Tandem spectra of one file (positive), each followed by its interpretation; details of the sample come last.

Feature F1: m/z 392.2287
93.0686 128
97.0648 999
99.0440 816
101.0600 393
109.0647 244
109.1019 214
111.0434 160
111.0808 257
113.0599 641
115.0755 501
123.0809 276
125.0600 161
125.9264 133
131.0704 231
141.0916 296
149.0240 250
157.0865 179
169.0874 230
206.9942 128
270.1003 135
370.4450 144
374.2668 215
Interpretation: Tentative composition C18H34NO8+. Estimated probability 0.64. Elutes at 5.3 min.
Fragment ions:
- 157.0865 C8H13O3+
- 149.0240 C8H5O3+
- 141.0916 C8H13O2+
- 131.0704 C6H11O3+
- 125.0600 C7H9O2+
- 123.0809 C8H11O+
- 115.0755 C6H11O2+
- 113.0599 C6H9O2+
- 111.0808 C7H11O+
- 111.0434 C6H7O2+
- 109.1019 C8H13+
- 109.0647 C7H9O+
- 101.0600 C5H9O2+
- 99.0440 C5H7O2+
- 97.0648 C6H9O+

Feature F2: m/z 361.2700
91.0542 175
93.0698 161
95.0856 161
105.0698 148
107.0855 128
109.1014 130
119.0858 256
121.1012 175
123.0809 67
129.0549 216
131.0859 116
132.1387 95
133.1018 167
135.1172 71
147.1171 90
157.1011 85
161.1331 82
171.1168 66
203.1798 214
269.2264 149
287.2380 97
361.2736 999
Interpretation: Ranked ion formulas (unconfirmed): C18H37N2O5+ (score 0.31, explains 90%). By mass alone: 161.1331 C12H17+, 157.1011 C12H13+, 147.1171 C11H15+, 135.1172 C10H15+, 133.1018 C10H13+, 132.1387 C7H18NO+, 131.0859 C10H11+, 129.0549 C6H9O3+, 123.0809 C8H11O+, 121.1012 C9H13+, 119.0858 C9H11+, 109.1014 C8H13+, 107.0855 C8H11+, 105.0698 C8H9+, 95.0856 C7H11+, 93.0698 C7H9+, 91.0542 C7H7+. Elutes at 5.4 min.

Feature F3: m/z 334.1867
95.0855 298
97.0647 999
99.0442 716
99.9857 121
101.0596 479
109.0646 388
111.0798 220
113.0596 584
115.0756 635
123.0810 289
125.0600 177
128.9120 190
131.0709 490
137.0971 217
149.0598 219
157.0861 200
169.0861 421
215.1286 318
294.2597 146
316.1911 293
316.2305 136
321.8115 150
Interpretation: Likely formula C15H24O7 ([M+NH4]+, ion C15H28NO7+). This scan alone may not settle the call. Estimated probability 0.75. Elutes at 5.5 min.
Fragment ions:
- 215.1286 C11H19O4+
- 169.0861 C9H13O3+
- 157.0861 C8H13O3+
- 149.0598 C9H9O2+
- 137.0971 C9H13O+
- 131.0709 C6H11O3+
- 125.0600 C7H9O2+
- 123.0810 C8H11O+
- 115.0756 C6H11O2+
- 113.0596 C6H9O2+
- 111.0798 C7H11O+
- 109.0646 C7H9O+
- 101.0596 C5H9O2+
- 99.0442 C5H7O2+
- 97.0647 C6H9O+
- 95.0855 C7H11+

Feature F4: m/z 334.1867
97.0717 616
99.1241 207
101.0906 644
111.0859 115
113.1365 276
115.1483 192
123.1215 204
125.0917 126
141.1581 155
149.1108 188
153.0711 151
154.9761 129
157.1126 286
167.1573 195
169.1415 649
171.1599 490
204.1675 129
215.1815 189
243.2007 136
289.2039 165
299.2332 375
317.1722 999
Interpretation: Tentative composition C15H28NO7+. This scan alone may not settle the call. Much of the strong signal is not assigned to this ion. Elutes at 5.5 min.

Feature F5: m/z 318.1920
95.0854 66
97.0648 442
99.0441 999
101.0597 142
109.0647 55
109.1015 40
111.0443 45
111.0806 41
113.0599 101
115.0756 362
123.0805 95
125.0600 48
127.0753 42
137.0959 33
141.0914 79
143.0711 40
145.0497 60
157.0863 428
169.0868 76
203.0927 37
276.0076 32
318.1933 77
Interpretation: Likely formula C15H24O6 ([M+NH4]+, ion C15H28NO6+). Estimated probability 0.87. Elutes at 5.5 min.
Ranked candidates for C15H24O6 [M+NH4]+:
- CC=COC1C(C2COC(C)(C)O2)OC2OC(C)(C)OC21 (0.11)
- something else (0.89)
Fragment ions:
- 318.1933 C15H28NO6+ (precursor)
- 169.0868 C9H13O3+
- 157.0863 C8H13O3+
- 145.0497 C6H9O4+
- 141.0914 C8H13O2+
- 127.0753 C7H11O2+
- 125.0600 C7H9O2+
- 123.0805 C8H11O+
- 115.0756 C6H11O2+
- 113.0599 C6H9O2+
- 111.0806 C7H11O+
- 111.0443 C6H7O2+
- 109.1015 C8H13+
- 109.0647 C7H9O+
- 101.0597 C5H9O2+
- 99.0441 C5H7O2+
- 97.0648 C6H9O+
- 95.0854 C7H11+

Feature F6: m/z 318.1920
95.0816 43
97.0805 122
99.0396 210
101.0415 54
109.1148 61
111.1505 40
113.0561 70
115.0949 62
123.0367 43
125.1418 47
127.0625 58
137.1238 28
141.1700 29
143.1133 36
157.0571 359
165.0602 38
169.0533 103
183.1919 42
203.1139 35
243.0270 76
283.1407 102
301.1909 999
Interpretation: Composition C15H28NO6+; not identified further. This scan alone may not settle the call. Elutes at 5.5 min.

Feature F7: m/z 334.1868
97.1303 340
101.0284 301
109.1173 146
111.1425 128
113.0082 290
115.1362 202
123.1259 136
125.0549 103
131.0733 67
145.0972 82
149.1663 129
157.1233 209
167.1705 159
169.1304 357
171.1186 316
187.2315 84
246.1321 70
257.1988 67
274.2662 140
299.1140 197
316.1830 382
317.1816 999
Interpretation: Composition C15H28NO7+; not identified further. This scan alone may not settle the call. Much of the strong signal is not assigned to this ion. Elutes at 5.6 min.

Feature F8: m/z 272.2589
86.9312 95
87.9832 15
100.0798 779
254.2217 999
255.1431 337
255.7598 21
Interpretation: Composition C16H34NO2+; not identified further. Elutes at 5.7 min.

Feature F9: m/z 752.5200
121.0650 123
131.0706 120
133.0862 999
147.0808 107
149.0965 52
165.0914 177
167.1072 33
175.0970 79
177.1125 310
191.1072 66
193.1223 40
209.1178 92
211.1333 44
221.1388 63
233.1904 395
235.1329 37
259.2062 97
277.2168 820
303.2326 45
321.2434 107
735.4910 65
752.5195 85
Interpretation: Tentatively CC(C)(C)CC(C)(C)c1ccc(OCCOCCOCCOCCOCCOCCOCCOCCOCCOCCOCCOCCO)cc1 or a related isomer (C38H70O13, [M+NH4]+). Estimated probability 0.51. Elutes at 5.7 min.
Ranked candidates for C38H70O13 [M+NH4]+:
- CC(C)(C)CC(C)(C)c1ccc(OCCOCCOCCOCCOCCOCCOCCOCCOCCOCCOCCOCCO)cc1 (0.42)
- CCCCCCCCc1ccc(OCCOCCOCCOCCOCCOCCOCCOCCOCCOCCOCCOCCO)cc1 (0.17)
- something else (0.41)
Fragment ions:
- 752.5195 C38H74NO13+ (precursor)
- 735.4910 C38H71O13+
- 321.2434 C20H33O3+
- 303.2326 C20H31O2+
- 277.2168 C18H29O2+
- 259.2062 C18H27O+
- 233.1904 C16H25O+
- 221.1388 C10H21O5+
- 211.1333 C12H19O3+
- 209.1178 C12H17O3+
- 191.1072 C12H15O2+
- 177.1125 C8H17O4+
- 175.0970 C8H15O4+
- 165.0914 C10H13O2+
- 149.0965 C10H13O+
- 147.0808 C10H11O+
- 133.0862 C6H13O3+
- 131.0706 C6H11O3+
- 121.0650 C8H9O+

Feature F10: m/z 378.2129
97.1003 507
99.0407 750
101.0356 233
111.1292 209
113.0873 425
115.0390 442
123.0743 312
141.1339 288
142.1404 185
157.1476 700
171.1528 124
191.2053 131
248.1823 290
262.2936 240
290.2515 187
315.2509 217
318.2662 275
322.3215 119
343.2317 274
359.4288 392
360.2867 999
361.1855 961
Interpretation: Precursor loses NH3 to 361.1855. By mass alone: 115.0390 C5H7O3+. Elutes at 5.8 min.

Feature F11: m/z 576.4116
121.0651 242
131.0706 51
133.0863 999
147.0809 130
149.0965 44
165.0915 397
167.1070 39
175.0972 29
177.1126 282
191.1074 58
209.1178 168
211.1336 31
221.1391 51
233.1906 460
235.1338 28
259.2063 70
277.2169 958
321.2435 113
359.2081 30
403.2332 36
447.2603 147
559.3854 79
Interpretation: [M+NH4]+ of C30H54O9; best candidate, uncertain: Anapoe-X-114, CC(C)(C)CC(C)(C)c1ccc(OCCOCCOCCOCCOCCOCCOCCOCCO)cc1. Class: Benzene and substituted derivatives. Estimated probability 0.61. Elutes at 5.8 min.
Ranked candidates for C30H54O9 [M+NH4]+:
- Anapoe-X-114, CC(C)(C)CC(C)(C)c1ccc(OCCOCCOCCOCCOCCOCCOCCOCCO)cc1 (0.61)
- something else (0.39)
Fragment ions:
- 559.3854 C30H55O9+
- 447.2603 C22H39O9+
- 277.2169 C18H29O2+
- 259.2063 C18H27O+
- 233.1906 C16H25O+
- 221.1391 C10H21O5+
- 209.1178 C12H17O3+
- 191.1074 C12H15O2+
- 177.1126 C8H17O4+
- 165.0915 C10H13O2+
- 149.0965 C10H13O+
- 147.0809 C10H11O+
- 133.0863 C6H13O3+
- 131.0706 C6H11O3+
- 121.0651 C8H9O+

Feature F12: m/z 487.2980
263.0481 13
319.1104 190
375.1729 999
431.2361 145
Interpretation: [M+H]+ of C29H43O4P; best candidate, uncertain: CC(C)(C)c1cc2c(c(C(C)(C)C)c1)OP(=O)(O)Oc1c(cc(C(C)(C)C)cc1C(C)(C)C)C2. Class: Organic phosphoric acids and derivatives. Estimated probability 0.54. Elutes at 5.8 min.
Ranked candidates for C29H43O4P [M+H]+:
- CC(C)(C)c1cc2c(c(C(C)(C)C)c1)OP(=O)(O)Oc1c(cc(C(C)(C)C)cc1C(C)(C)C)C2 (0.54)
- CC(C)(C)c1ccc2c(C(C)(C)C)c1Cc1c(C(C)(C)C)ccc(c1C(C)(C)C)OP(=O)(O)O2 (0.04)
- COP1(=O)Oc2c(cc(C(C)(C)C)cc2C(C)(C)C)-c2cc(C(C)(C)C)cc(C(C)(C)C)c2O1 (0.04)
- CC(C)(C)c1cc2c(c(C(C)(C)C)c1)Cc1c(cc(C(C)(C)C)cc1C(C)(C)C)OP(=O)(O)O2 (0.04)
- something else (0.34)
Fragment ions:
- 431.2361 C25H36O4P+
- 375.1729 C21H28O4P+
- 319.1104 C17H20O4P+

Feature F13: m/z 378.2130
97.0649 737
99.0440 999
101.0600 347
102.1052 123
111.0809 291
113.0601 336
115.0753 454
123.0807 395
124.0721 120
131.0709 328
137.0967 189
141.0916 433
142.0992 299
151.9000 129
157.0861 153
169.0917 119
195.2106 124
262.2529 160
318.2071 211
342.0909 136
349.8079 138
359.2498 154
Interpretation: Tentative composition C17H32NO8+. This spectrum alone may not be enough to confirm it. Estimated probability 0.67. Elutes at 5.9 min.
Fragment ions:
- 195.2106 C14H27+
- 157.0861 C8H13O3+
- 141.0916 C8H13O2+
- 137.0967 C9H13O+
- 131.0709 C6H11O3+
- 123.0807 C8H11O+
- 115.0753 C6H11O2+
- 113.0601 C6H9O2+
- 111.0809 C7H11O+
- 101.0600 C5H9O2+
- 99.0440 C5H7O2+
- 97.0649 C6H9O+

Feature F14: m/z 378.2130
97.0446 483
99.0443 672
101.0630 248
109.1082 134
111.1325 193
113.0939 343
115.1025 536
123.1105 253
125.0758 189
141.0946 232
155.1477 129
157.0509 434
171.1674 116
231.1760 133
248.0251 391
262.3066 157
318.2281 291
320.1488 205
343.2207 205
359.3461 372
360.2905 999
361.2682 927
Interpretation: By mass alone: 99.0443 C5H7O2+. Elutes at 5.9 min.

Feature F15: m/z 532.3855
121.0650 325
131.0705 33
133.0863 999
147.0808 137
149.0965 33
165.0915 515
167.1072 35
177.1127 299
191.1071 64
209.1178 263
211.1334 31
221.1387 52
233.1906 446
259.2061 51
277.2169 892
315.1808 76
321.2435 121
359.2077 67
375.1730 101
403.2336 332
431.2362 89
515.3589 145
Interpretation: [M+NH4]+ of C28H50O8, probably CC(C)(C)CC(C)(C)c1ccc(OCCOCCOCCOCCOCCOCCOCCO)cc1. Class: Benzene and substituted derivatives. Estimated probability 0.73. Elutes at 6.1 min.
Ranked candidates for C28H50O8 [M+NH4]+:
- CC(C)(C)CC(C)(C)c1ccc(OCCOCCOCCOCCOCCOCCOCCO)cc1 (0.73)
- something else (0.27)
Fragment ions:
- 515.3589 C28H51O8+
- 403.2336 C20H35O8+ from *c1ccc(OCCOCCOCCOCCOCCOCCOCCO)cc1
- 359.2077 C18H31O7+
- 315.1808 C16H27O6+
- 277.2169 C18H29O2+ from *CCOCCOc1ccc(C(C)(C)CC(C)(C)C)cc1
- 259.2061 C18H27O+
- 233.1906 C16H25O+ from *CCOc1ccc(C(C)(C)CC(C)(C)C)cc1
- 209.1178 C12H17O3+
- 191.1071 C12H15O2+
- 165.0915 C10H13O2+
- 147.0808 C10H11O+
- 121.0650 C8H9O+

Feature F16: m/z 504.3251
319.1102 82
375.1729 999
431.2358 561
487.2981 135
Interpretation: Tentative composition C29H47NO4P+. Estimated probability 0.59. Elutes at 6.1 min.
Ranked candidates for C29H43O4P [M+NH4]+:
- CC(C)(C)c1cc2c(c(C(C)(C)C)c1)OP(=O)(O)Oc1c(cc(C(C)(C)C)cc1C(C)(C)C)C2 (0.47)
- something else (0.53)
Fragment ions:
- 487.2981 C29H44O4P+
- 431.2358 C25H36O4P+
- 375.1729 C21H28O4P+
- 319.1102 C17H20O4P+

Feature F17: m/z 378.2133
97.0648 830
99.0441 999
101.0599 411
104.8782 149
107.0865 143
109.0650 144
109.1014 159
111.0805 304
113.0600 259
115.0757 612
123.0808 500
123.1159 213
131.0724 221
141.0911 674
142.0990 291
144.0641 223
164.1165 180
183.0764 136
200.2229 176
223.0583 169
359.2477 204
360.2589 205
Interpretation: Ranked ion formulas (unconfirmed): C17H32NO8+ (score 0.35, explains 69%). By mass alone: 123.0808 C8H11O+, 115.0757 C6H11O2+, 113.0600 C6H9O2+, 109.1014 C8H13+, 109.0650 C7H9O+, 107.0865 C8H11+, 101.0599 C5H9O2+. Elutes at 6.2 min.

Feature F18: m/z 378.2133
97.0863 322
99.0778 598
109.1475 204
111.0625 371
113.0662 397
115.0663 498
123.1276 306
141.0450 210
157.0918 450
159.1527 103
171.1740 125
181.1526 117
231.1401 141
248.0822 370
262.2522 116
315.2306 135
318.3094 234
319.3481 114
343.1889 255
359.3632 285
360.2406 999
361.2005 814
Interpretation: By mass alone: 141.0450 C9H5N2+. Elutes at 6.2 min.

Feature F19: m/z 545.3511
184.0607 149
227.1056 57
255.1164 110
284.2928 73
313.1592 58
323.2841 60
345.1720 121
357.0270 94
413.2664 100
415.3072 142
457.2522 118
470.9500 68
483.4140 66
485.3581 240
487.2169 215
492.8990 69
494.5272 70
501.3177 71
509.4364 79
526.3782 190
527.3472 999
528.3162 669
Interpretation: Tentative composition C31H50N2O4P+. This ion alone may not settle the call. Elutes at 6.2 min.

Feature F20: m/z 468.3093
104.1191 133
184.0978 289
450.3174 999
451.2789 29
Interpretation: Composition C22H47NO7P+; not identified further. This scan alone may not settle the call. Much of the strong signal is not assigned to this ion. Elutes at 6.2 min.

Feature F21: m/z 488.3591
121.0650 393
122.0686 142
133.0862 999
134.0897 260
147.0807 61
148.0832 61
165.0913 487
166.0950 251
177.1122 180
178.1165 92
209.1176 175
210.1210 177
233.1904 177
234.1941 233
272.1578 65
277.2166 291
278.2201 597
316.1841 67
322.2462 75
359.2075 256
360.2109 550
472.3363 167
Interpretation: [M+NH4]+ of C26H46O7; best candidate, uncertain: CC(C)(C)CC(C)(C)c1ccc(OCCOCCOCCOCCOCCOCCO)cc1. Elutes at 6.2 min.

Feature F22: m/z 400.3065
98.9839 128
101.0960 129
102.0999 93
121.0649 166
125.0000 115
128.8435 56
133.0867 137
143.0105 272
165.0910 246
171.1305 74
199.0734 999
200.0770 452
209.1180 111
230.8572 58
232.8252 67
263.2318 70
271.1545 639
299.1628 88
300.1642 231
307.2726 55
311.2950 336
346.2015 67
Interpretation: Composition C22H42NO5+; not identified further. Elutes at 6.2 min.

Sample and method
Sample origin: Homo sapiens
Acquired on: LTQ Velos ETD
Material: blood plasma
Method: LC-MS/MS lipidomics, positive mode
Title: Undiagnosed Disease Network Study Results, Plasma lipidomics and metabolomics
